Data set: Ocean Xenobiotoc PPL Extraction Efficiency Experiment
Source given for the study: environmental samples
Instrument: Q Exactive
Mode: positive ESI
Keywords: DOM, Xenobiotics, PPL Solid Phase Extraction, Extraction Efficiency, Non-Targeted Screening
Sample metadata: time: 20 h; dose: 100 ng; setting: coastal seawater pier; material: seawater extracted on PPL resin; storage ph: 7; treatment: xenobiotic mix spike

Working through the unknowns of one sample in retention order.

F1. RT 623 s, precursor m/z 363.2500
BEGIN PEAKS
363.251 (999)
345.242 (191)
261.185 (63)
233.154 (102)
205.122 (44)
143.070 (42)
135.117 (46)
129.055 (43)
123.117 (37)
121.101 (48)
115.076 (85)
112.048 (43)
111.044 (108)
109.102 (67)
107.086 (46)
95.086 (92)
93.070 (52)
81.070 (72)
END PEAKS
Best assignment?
Composition C20H36NaO4+; not identified further. This ion alone may not settle the call.
Peaks: m/z 363.251 C20H36NaO4+ precursor; m/z 261.185 C17H25O2+; m/z 143.070 C7H11O3+; m/z 135.117 C10H15+; m/z 129.055 C6H9O3+; m/z 123.117 C9H15+; m/z 115.076 C6H11O2+; m/z 111.044 C6H7O2+; m/z 109.102 C8H13+; m/z 107.086 C8H11+; m/z 95.086 C7H11+; m/z 93.070 C7H9+; m/z 81.070 C6H9+

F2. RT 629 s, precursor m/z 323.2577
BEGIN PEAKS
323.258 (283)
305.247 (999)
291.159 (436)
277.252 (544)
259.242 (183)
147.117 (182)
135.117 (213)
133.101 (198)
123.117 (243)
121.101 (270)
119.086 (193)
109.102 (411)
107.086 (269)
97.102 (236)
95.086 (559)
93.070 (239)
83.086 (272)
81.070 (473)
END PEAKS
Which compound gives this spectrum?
C20H35O3+; most likely C20H34O3 as [M+H]+. No structure assigned.
Peaks: m/z 323.258 C20H35O3+ precursor; m/z 277.252 C19H33O+; m/z 259.242 C19H31+; m/z 147.117 C11H15+; m/z 135.117 C10H15+; m/z 123.117 C9H15+; m/z 119.086 C9H11+; m/z 109.102 C8H13+; m/z 107.086 C8H11+; m/z 97.102 C7H13+; m/z 95.086 C7H11+; m/z 93.070 C7H9+; m/z 83.086 C6H11+; m/z 81.070 C6H9+

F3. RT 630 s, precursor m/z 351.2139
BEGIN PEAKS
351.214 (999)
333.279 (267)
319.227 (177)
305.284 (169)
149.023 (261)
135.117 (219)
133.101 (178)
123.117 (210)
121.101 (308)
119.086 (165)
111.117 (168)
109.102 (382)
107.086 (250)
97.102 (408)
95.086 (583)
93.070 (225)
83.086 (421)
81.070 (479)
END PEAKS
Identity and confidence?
Best ion formula, uncertain: C18H32NaO5+.
Peaks: m/z 351.214 C18H32NaO5+ precursor; m/z 135.117 C10H15+; m/z 123.117 C9H15+; m/z 119.086 C9H11+; m/z 111.117 C8H15+; m/z 109.102 C8H13+; m/z 107.086 C8H11+; m/z 97.102 C7H13+; m/z 95.086 C7H11+; m/z 93.070 C7H9+; m/z 83.086 C6H11+; m/z 81.070 C6H9+

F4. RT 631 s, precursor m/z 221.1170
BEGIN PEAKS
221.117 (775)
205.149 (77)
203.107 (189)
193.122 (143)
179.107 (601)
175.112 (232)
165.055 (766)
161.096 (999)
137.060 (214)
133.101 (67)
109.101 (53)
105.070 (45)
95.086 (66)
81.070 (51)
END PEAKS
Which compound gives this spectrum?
C13H17O3+; most likely C13H16O3 as [M+H]+. No structure assigned.
Candidates for C13H16O3 [M+H]+, with the chance of each: CC(=O)C=CC12OC1(C)C=CC(=O)C2(C)C, p=0.24; 7-tert-butyl-1-oxaspiro[4.5]deca-6,9-diene-2,8-dione, CC(C)(C)C1=CC2(C=CC1=O)CCC(=O)O2, p=0.05; none of these, p=0.71
Peaks: m/z 221.117 C13H17O3+ precursor; m/z 203.107 C13H15O2+; m/z 193.122 C12H17O2+; m/z 179.107 C11H15O2+; m/z 175.112 C12H15O+; m/z 165.055 C9H9O3+; m/z 161.096 C11H13O+; m/z 137.060 C8H9O2+; m/z 109.101 C8H13+; m/z 105.070 C8H9+; m/z 95.086 C7H11+; m/z 81.070 C6H9+

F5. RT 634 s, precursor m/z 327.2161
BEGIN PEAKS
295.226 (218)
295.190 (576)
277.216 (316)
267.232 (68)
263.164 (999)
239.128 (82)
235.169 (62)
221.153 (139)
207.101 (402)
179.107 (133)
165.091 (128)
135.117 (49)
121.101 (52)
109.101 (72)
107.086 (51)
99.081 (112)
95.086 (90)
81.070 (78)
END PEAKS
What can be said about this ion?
Best ion formula, uncertain: C18H31O5+.
Peaks: m/z 295.190 C17H27O4+; m/z 263.164 C16H23O3+; m/z 239.128 C13H19O4+; m/z 235.169 C15H23O2+; m/z 221.153 C14H21O2+; m/z 179.107 C11H15O2+; m/z 165.091 C10H13O2+; m/z 135.117 C10H15+; m/z 109.101 C8H13+; m/z 107.086 C8H11+; m/z 99.081 C6H11O+; m/z 95.086 C7H11+; m/z 81.070 C6H9+

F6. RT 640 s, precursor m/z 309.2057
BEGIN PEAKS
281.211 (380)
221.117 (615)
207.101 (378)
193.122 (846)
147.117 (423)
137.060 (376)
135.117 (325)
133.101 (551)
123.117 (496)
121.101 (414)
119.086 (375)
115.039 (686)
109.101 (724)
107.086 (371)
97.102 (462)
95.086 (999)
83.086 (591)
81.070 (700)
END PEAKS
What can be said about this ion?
Composition C18H29O4+; not identified further. This scan alone may not settle the call.
Peaks: m/z 281.211 C17H29O3+; m/z 221.117 C13H17O3+; m/z 207.101 C12H15O3+; m/z 193.122 C12H17O2+; m/z 147.117 C11H15+; m/z 137.060 C8H9O2+; m/z 135.117 C10H15+; m/z 123.117 C9H15+; m/z 119.086 C9H11+; m/z 115.039 C5H7O3+; m/z 109.101 C8H13+; m/z 107.086 C8H11+; m/z 97.102 C7H13+; m/z 95.086 C7H11+; m/z 83.086 C6H11+; m/z 81.070 C6H9+

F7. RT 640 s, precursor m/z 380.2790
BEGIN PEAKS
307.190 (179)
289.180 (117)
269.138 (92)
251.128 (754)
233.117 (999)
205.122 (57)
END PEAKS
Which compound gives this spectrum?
C22H38NO4+; most likely C22H34O4 as [M+NH4]+. No structure assigned.

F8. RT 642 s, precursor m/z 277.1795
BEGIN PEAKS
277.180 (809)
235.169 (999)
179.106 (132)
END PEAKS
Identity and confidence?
C17H25O3+; most likely C17H24O3 as [M+H]+. No structure assigned.
Candidates for C17H24O3 [M+H]+, with the chance of each: (3,6-ditert-butyl-2-formylphenyl) acetate, CC(=O)Oc1c(C(C)(C)C)ccc(C(C)(C)C)c1C=O, p=0.09; (2,6-ditert-butyl-4-formylphenyl) acetate, CC(=O)Oc1c(C(C)(C)C)cc(C=O)cc1C(C)(C)C, p=0.04; CC(=O)OC=C1C=C(C(C)(C)C)C(=O)C(C(C)(C)C)=C1, p=0.03; none of these, p=0.84
Peaks: m/z 277.180 C17H25O3+ precursor; m/z 235.169 C15H23O2+; m/z 179.106 C11H15O2+

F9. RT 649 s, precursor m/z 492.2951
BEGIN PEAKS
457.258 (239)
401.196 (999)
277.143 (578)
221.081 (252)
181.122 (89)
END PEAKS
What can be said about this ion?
C27H42NO7+; most likely C27H38O7 as [M+NH4]+. No structure assigned.

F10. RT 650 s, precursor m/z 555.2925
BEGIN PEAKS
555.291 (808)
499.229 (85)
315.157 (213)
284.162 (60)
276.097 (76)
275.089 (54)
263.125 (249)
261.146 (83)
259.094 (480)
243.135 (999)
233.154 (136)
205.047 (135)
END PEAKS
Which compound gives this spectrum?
No confident formula. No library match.

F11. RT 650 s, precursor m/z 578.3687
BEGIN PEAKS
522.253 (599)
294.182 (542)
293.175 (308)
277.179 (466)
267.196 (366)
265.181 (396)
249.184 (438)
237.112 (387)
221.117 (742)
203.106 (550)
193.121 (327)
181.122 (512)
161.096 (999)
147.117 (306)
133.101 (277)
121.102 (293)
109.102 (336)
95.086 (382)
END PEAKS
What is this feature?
By mass alone: 147.117 C11H15+, 109.102 C8H13+, 95.086 C7H11+. No confident formula. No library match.

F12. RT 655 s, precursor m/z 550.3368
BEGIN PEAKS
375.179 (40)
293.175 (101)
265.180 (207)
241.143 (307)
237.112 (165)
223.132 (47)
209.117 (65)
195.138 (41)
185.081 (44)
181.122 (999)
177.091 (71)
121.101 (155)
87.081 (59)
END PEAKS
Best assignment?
C30H48NO8+; most likely C30H44O8 as [M+NH4]+. No structure assigned.
Peaks: m/z 293.175 C17H25O4+; m/z 265.180 C16H25O3+; m/z 241.143 C13H21O4+; m/z 237.112 C13H17O4+; m/z 223.132 C13H19O3+; m/z 209.117 C12H17O3+; m/z 195.138 C12H19O2+; m/z 185.081 C9H13O4+; m/z 181.122 C11H17O2+; m/z 177.091 C11H13O2+; m/z 87.081 C5H11O+

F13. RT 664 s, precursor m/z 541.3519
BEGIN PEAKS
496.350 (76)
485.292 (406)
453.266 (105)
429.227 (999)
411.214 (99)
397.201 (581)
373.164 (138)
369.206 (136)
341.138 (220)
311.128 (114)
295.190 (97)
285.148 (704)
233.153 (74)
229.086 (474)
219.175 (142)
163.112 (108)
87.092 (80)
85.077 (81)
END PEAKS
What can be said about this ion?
C33H49O6+; most likely C33H48O6 as [M+H]+. No structure assigned.
Peaks: m/z 485.292 C29H41O6+; m/z 453.266 C28H37O5+; m/z 429.227 C25H33O6+; m/z 397.201 C24H29O5+; m/z 369.206 C23H29O4+; m/z 341.138 C20H21O5+; m/z 311.128 C19H19O4+; m/z 295.190 C17H27O4+; m/z 285.148 C18H21O3+; m/z 229.086 C14H13O3+; m/z 219.175 C15H23O+; m/z 163.112 C11H15O+

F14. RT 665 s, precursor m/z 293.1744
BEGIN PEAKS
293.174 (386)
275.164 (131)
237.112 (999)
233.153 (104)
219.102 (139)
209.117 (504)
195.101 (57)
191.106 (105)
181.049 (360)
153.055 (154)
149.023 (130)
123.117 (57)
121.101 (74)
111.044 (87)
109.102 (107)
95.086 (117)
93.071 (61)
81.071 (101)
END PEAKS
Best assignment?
C17H25O4+; most likely C17H24O4 as [M+H]+. No structure assigned.
Peaks: m/z 293.174 C17H25O4+ precursor; m/z 275.164 C17H23O3+; m/z 237.112 C13H17O4+; m/z 233.153 C15H21O2+; m/z 219.102 C13H15O3+; m/z 209.117 C12H17O3+; m/z 195.101 C11H15O3+; m/z 191.106 C12H15O2+; m/z 181.049 C9H9O4+; m/z 153.055 C8H9O3+; m/z 149.023 C8H5O3+; m/z 123.117 C9H15+; m/z 111.044 C6H7O2+; m/z 109.102 C8H13+; m/z 95.086 C7H11+; m/z 93.071 C7H9+; m/z 81.071 C6H9+

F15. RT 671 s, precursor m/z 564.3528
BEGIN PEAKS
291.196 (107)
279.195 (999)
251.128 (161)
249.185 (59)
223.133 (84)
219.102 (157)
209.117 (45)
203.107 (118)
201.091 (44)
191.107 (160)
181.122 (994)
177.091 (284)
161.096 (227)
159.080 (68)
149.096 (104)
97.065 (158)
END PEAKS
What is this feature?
C31H50NO8+; most likely C31H46O8 as [M+NH4]+. No structure assigned.
Peaks: m/z 291.196 C18H27O3+; m/z 279.195 C17H27O3+; m/z 251.128 C14H19O4+; m/z 249.185 C16H25O2+; m/z 223.133 C13H19O3+; m/z 219.102 C13H15O3+; m/z 209.117 C12H17O3+; m/z 203.107 C13H15O2+; m/z 201.091 C13H13O2+; m/z 191.107 C12H15O2+; m/z 181.122 C11H17O2+; m/z 177.091 C11H13O2+; m/z 161.096 C11H13O+; m/z 159.080 C11H11O+; m/z 149.096 C10H13O+; m/z 97.065 C6H9O+

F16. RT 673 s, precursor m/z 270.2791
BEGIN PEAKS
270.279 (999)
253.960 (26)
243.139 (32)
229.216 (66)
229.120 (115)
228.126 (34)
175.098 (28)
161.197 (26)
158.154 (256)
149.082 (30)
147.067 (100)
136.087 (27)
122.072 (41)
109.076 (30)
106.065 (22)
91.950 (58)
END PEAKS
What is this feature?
By mass alone: 158.154 C9H20NO+. No confident formula. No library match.

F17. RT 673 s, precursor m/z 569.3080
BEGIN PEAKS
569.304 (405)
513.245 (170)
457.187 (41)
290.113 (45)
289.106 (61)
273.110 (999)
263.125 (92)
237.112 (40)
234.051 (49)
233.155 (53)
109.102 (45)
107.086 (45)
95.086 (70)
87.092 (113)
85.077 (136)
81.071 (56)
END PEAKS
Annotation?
Best ion formula, uncertain: C31H46NaO8+. This ion alone may not settle the call.
Peaks: m/z 569.304 C31H46NaO8+ precursor; m/z 289.106 C14H18NaO5+; m/z 273.110 C14H18NaO4+; m/z 237.112 C13H17O4+; m/z 233.155 C15H21O2+; m/z 109.102 C8H13+; m/z 107.086 C8H11+; m/z 95.086 C7H11+; m/z 81.071 C6H9+

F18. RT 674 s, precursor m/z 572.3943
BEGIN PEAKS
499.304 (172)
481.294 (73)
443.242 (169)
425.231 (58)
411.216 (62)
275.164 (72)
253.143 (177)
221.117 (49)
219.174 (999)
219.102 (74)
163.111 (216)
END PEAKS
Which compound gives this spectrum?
C34H54NO6+; most likely C34H50O6 as [M+NH4]+. No structure assigned. Class: Benzene and substituted derivatives.
Peaks: m/z 219.174 C15H23O+; m/z 219.102 C13H15O3+; m/z 163.111 C11H15O+

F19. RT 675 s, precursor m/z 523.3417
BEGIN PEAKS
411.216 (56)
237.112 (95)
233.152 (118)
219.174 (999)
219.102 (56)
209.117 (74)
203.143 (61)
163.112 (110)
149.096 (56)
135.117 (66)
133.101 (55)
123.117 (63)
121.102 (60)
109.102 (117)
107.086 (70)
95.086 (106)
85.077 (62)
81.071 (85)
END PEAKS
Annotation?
Best ion formula, uncertain: C33H47O5+.
Peaks: m/z 237.112 C13H17O4+; m/z 219.174 C15H23O+; m/z 219.102 C13H15O3+; m/z 209.117 C12H17O3+; m/z 203.143 C14H19O+; m/z 163.112 C11H15O+; m/z 149.096 C10H13O+; m/z 135.117 C10H15+; m/z 123.117 C9H15+; m/z 109.102 C8H13+; m/z 107.086 C8H11+; m/z 95.086 C7H11+; m/z 81.071 C6H9+

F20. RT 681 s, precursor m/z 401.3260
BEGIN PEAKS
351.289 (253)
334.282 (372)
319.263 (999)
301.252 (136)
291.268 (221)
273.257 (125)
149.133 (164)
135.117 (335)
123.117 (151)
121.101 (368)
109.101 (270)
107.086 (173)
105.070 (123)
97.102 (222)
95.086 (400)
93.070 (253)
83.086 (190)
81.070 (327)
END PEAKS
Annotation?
C23H45O5+; most likely C23H44O5 as [M+H]+. No structure assigned.
Peaks: m/z 273.257 C20H33+; m/z 149.133 C11H17+; m/z 135.117 C10H15+; m/z 123.117 C9H15+; m/z 109.101 C8H13+; m/z 107.086 C8H11+; m/z 105.070 C8H9+; m/z 97.102 C7H13+; m/z 95.086 C7H11+; m/z 93.070 C7H9+; m/z 83.086 C6H11+; m/z 81.070 C6H9+

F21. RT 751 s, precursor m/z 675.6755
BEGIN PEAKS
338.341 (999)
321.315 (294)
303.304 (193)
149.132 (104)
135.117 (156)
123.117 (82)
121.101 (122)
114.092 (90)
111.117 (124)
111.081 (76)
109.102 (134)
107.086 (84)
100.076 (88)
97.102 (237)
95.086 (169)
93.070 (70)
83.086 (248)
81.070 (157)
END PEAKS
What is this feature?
Composition C44H87N2O2+; not identified further. Class: Fatty Acyls.
Peaks: m/z 321.315 C22H41O+; m/z 303.304 C22H39+; m/z 149.132 C11H17+; m/z 135.117 C10H15+; m/z 123.117 C9H15+; m/z 114.092 C6H12NO+; m/z 111.117 C8H15+; m/z 111.081 C7H11O+; m/z 109.102 C8H13+; m/z 107.086 C8H11+; m/z 100.076 C5H10NO+; m/z 97.102 C7H13+; m/z 95.086 C7H11+; m/z 93.070 C7H9+; m/z 83.086 C6H11+; m/z 81.070 C6H9+
